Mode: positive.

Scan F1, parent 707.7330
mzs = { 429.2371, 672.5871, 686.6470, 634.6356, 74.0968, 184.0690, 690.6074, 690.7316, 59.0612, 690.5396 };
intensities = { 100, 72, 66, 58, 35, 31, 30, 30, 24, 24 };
Fragments with one fitting formula: 74.0968 C4H12N+, 59.0612 C2H7N2+. RT 9.0 min.

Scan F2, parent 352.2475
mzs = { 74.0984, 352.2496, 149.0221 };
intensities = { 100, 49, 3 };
The ion is C20H34NO4+. This scan alone may not settle the call. RT 9.0 min.

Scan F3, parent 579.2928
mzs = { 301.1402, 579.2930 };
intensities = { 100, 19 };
Ion formula probably C32H44NaO8+. This scan alone may not settle the call. Estimated probability 0.80. RT 11.0 min.
Assigned peaks: m/z 301.1402 C16H22NaO4+; m/z 579.2930 C32H44NaO8+ (precursor)

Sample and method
Method: reversed-phase LC-MS positive mode QTOF
Run type: pooled QC
Study: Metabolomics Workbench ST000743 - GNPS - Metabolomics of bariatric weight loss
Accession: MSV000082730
